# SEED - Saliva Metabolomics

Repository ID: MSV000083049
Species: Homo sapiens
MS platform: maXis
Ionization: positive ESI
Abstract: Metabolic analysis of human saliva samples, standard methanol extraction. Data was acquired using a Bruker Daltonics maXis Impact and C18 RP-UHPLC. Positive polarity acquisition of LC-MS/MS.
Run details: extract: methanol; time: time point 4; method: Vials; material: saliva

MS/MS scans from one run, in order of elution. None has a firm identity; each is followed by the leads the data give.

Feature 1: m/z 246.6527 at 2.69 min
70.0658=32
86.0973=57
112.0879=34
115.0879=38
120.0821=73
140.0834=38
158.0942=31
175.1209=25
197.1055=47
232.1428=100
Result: Unassigned.

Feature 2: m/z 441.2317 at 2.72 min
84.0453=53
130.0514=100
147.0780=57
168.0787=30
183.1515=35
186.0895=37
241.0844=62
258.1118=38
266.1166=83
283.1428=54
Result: Low-mass fragments fit 84.0453 C4H6NO+. Commonly read as 84.0453 (glutamate or glutamine fragment), though other structures fit.

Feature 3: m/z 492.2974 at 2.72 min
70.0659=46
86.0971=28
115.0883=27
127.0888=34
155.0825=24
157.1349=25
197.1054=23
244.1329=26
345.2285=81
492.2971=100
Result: C23H38N7O5+; most likely C23H37N7O5 as [M+H]+. No structure assigned. Class: Polypeptides. This scan alone may not settle the call. Estimated probability 0.84.
Ranked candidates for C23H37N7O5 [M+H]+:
0.14 CCC(C)C(N)C(=O)NCC(=O)NC(CCCNC(=N)N)C(=O)NC(Cc1ccccc1)C(=O)O (in silico)
0.86 not listed
Peaks:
492.2971 C23H38N7O5+ precursor
157.1349 C8H17N2O+
115.0883 C5H11N2O+
86.0971 C5H12N+
70.0659 C4H8N+

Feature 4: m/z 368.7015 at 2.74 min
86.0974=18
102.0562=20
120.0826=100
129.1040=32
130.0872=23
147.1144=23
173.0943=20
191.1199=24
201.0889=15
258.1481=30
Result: Low-mass fragments fit 129.1040 C6H13N2O+, 102.0562 C4H8NO2+, 86.0974 C5H12N+. Commonly read as 86.0974 (leucine or isoleucine immonium), though other structures fit.

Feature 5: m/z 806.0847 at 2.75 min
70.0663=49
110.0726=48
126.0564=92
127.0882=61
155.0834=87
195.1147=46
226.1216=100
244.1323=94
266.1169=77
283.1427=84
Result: Low-mass fragments fit 127.0882 C6H11N2O+, 126.0564 C6H8NO2+, 70.0663 C4H8N+. Commonly read as 70.0663 (proline immonium), though other structures fit.

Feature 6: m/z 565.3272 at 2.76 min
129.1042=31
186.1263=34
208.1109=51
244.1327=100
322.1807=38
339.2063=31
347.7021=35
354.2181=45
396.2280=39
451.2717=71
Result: No annotation.

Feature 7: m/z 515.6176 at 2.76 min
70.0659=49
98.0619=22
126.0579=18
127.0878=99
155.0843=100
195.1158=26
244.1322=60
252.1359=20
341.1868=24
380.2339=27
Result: Low-mass fragments fit 70.0659 C4H8N+. Commonly read as 70.0659 (proline immonium), though other structures fit.

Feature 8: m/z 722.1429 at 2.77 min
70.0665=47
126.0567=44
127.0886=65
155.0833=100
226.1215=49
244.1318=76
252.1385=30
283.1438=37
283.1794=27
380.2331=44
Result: Low-mass fragments fit 126.0567 C6H8NO2+, 70.0665 C4H8N+. Commonly read as 70.0665 (proline immonium), though other structures fit.

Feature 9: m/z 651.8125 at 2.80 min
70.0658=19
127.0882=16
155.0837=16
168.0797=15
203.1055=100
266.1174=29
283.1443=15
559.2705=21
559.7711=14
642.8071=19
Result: Low-mass fragments fit 127.0882 C6H11N2O+, 70.0658 C4H8N+. Commonly read as 70.0658 (proline immonium), though other structures fit.

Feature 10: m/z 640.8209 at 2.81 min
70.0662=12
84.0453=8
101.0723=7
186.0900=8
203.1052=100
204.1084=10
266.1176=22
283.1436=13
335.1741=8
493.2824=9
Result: Low-mass fragments fit 101.0723 C4H9N2O+, 84.0453 C4H6NO+, 70.0662 C4H8N+.

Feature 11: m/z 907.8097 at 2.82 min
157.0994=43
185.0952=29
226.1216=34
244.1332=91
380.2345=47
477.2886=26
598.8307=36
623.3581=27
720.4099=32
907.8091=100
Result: Unassigned.

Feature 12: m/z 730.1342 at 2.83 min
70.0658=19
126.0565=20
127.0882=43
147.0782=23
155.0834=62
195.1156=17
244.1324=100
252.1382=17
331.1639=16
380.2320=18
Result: Low-mass fragments fit 127.0882 C6H11N2O+, 126.0565 C6H8NO2+, 70.0658 C4H8N+. Commonly read as 70.0658 (proline immonium), though other structures fit.

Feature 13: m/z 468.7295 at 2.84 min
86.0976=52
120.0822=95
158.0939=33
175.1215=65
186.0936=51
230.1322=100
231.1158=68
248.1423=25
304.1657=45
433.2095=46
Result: Low-mass fragments fit 120.0822 C8H10N+, 86.0976 C5H12N+. Commonly read as 120.0822 (phenylalanine immonium), 86.0976 (leucine or isoleucine immonium), though other structures fit.

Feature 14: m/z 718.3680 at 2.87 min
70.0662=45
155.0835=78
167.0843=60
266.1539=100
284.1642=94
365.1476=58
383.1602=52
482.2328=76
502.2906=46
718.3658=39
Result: Tentative composition C30H52N7O13+. This scan alone may not settle the call. Estimated probability 0.72.
Peaks:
718.3658 C30H52N7O13+ precursor
266.1539 C18H20NO+
70.0662 C4H8N+

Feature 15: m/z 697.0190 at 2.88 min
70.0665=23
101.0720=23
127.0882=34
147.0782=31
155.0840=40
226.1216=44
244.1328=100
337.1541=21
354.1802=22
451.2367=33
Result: Low-mass fragments fit 127.0882 C6H11N2O+, 101.0720 C4H9N2O+, 70.0665 C4H8N+. Commonly read as 70.0665 (proline immonium), though other structures fit.

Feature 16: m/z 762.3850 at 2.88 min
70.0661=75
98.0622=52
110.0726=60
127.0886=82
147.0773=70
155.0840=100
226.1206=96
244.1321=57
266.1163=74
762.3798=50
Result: Low-mass fragments fit 70.0661 C4H8N+. Commonly read as 70.0661 (proline immonium), though other structures fit.

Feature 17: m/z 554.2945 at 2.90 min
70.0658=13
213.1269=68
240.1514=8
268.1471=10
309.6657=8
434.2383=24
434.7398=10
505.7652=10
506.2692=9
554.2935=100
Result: Low-mass fragments fit 70.0658 C4H8N+. Commonly read as 70.0658 (proline immonium), though other structures fit.

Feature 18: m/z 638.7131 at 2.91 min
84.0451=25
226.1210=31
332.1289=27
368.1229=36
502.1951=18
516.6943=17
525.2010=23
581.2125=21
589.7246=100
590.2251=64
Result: Low-mass fragments fit 84.0451 C4H6NO+. Commonly read as 84.0451 (glutamate or glutamine fragment), though other structures fit.

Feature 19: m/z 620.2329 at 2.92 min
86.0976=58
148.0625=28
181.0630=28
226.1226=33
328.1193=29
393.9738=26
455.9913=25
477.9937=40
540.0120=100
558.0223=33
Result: Low-mass fragments fit 86.0976 C5H12N+. Commonly read as 86.0976 (leucine or isoleucine immonium), though other structures fit.

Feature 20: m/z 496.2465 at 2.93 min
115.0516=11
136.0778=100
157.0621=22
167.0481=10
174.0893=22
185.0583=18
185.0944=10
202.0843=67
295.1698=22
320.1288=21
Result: C22H34N5O8+; most likely C22H33N5O8 as [M+H]+. No structure assigned. Class: Polypeptides. Estimated probability 0.97.
Ranked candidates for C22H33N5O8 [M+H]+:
0.07 CCC(C)C(NC(=O)C(Cc1ccc(O)cc1)NC(=O)C(CC(N)=O)NC(=O)C(N)CO)C(=O)O (in silico)
0.06 CC(C)CC(NC(=O)C(Cc1ccc(O)cc1)NC(=O)C(CC(N)=O)NC(=O)C(N)CO)C(=O)O (in silico)
0.87 not listed
Peaks:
320.1288 C20H18NO3+
157.0621 C6H9N2O3+
115.0516 C4H7N2O2+

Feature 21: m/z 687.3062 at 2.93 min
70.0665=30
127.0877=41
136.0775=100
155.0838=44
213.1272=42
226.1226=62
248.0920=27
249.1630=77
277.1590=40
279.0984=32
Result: C32H43N6O11+; most likely C32H42N6O11 as [M+H]+. No structure assigned. This scan alone may not settle the call. Estimated probability 0.74.
Ranked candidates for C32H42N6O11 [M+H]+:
0.30 CC(C)CC(NC(=O)C(N)Cc1ccc(O)cc1)C(=O)NC(Cc1ccc(O)cc1)C(=O)NC(CC(=O)O)C(=O)NC(CC(N)=O)C(=O)O
0.03 CCC(C)C(NC(=O)C(N)Cc1ccc(O)cc1)C(=O)NC(Cc1ccc(O)cc1)C(=O)NC(CC(=O)O)C(=O)NC(CC(N)=O)C(=O)O (in silico)
0.67 not listed
Peaks:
277.1590 C20H21O+
249.1630 C19H21+
213.1272 C15H17O+
136.0775 C8H10NO+
127.0877 C6H11N2O+
70.0665 C4H8N+

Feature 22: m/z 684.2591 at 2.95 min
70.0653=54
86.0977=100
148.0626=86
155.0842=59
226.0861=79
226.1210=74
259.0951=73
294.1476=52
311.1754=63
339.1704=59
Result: Low-mass fragments fit 86.0977 C5H12N+, 70.0653 C4H8N+. Commonly read as 86.0977 (leucine or isoleucine immonium), 70.0653 (proline immonium), though other structures fit.

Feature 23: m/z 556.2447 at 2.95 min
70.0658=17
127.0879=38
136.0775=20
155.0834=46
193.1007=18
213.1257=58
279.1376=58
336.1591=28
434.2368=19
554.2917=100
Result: C27H34N5O8+; most likely C27H33N5O8 as [M+H]+. No structure assigned. Class: Polypeptides. Estimated probability 0.95.
Ranked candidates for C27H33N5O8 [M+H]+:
0.21 NCC(=O)NC(Cc1ccc(O)cc1)C(=O)NCC(=O)N1CCCC1C(=O)NC(Cc1ccc(O)cc1)C(=O)O (in silico)
0.79 not listed
Peaks:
279.1376 C19H19O2+
213.1257 C10H17N2O3+
193.1007 C15H13+
136.0775 C8H10NO+
127.0879 C6H11N2O+
70.0658 C4H8N+

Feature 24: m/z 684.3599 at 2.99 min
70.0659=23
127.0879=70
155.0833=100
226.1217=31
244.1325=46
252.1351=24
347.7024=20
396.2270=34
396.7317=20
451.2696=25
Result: Low-mass fragments fit 70.0659 C4H8N+. Commonly read as 70.0659 (proline immonium), though other structures fit.

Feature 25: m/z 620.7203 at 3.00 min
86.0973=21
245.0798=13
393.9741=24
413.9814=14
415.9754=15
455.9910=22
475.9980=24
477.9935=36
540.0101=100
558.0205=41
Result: Likely inorganic or metal-containing ion. This scan alone may not settle the call. Estimated probability 0.73.

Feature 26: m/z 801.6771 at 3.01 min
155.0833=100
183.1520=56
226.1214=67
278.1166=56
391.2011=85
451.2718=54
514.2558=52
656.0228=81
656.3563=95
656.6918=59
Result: Unknown.

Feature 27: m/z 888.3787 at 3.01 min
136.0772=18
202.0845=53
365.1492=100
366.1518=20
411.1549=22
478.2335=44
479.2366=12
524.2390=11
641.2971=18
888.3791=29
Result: C39H54N9O15+; most likely C39H53N9O15 as [M+H]+. No structure assigned. Estimated probability 0.83.
Ranked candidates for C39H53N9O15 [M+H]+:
0.15 CC(C)CC(NC(=O)C(Cc1ccc(O)cc1)NC(=O)C(CC(N)=O)NC(=O)C(N)CO)C(=O)NC(Cc1ccc(O)cc1)C(=O)NC(CC(=O)O)C(=O)NC(CC(N)=O)C(=O)O (in silico)
0.85 not listed
Peaks:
888.3791 C39H54N9O15+ precursor
136.0772 C8H10NO+

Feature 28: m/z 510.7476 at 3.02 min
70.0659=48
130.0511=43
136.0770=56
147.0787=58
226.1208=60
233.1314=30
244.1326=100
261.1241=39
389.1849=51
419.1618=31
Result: Low-mass fragments fit 70.0659 C4H8N+. Commonly read as 70.0659 (proline immonium), though other structures fit.

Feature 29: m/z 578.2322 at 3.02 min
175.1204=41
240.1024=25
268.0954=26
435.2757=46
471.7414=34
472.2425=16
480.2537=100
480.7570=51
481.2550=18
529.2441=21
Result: Losses from the precursor: H3PO4 to 480.2537.

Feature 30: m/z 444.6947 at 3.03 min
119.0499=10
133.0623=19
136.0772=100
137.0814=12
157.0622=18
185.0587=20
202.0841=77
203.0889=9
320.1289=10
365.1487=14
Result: Low-mass fragments fit 136.0772 C8H10NO+. Commonly read as 136.0772 (tyrosine immonium), though other structures fit.
